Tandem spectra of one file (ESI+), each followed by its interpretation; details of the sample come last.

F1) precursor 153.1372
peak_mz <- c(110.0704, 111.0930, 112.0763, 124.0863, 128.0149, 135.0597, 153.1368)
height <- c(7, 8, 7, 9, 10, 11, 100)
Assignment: Tentative composition C9H17N2+. A better scan would help confirm this. tR 734 s.

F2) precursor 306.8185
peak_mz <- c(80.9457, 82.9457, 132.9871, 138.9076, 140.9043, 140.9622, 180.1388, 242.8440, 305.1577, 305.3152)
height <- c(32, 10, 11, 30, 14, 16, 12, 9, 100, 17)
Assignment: Likely inorganic or metal-containing ion. A better scan would help confirm this. tR 735 s.

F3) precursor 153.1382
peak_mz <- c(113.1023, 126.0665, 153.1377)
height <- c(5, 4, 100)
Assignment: Tentative composition C9H17N2+. A better scan would help confirm this. tR 737 s.

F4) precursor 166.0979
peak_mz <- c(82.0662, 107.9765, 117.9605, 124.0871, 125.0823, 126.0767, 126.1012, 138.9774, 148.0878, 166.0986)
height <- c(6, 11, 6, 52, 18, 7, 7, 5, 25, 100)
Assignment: Losses from the precursor: H2O to 148.0878, C2H2O to 124.0871. tR 738 s.

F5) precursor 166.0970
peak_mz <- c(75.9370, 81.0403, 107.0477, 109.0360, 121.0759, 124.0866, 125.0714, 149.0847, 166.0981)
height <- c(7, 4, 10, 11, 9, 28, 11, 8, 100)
label <- c(NA, NA, "C7H7O+ (CH5N3 lost)", NA, "C7H9N2+ (CH3NO lost)", "C6H10N3+ (C2H2O lost)", "C6H9N2O+ (C2H3N lost)", NA, "C8H12N3O+ precursor")
Assignment: Tentative composition C8H12N3O+. tR 741 s.

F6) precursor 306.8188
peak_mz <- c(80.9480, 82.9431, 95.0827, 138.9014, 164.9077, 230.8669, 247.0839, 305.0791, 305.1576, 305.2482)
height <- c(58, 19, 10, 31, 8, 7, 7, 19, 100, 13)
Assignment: Likely inorganic or metal-containing ion. A better scan would help confirm this. tR 742 s.

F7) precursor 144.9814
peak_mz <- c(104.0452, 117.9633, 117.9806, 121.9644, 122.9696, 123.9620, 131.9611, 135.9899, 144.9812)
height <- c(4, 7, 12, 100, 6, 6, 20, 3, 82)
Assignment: Likely inorganic or metal-containing ion. tR 742 s.

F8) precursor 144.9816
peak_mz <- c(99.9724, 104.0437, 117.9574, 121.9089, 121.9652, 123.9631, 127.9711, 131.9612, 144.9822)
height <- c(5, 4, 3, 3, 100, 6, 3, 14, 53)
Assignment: Likely inorganic or metal-containing ion. tR 744 s.

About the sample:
Species: Mus musculus
Mass spectrometer: maXis
Health: autism spectrum disorder model
Project: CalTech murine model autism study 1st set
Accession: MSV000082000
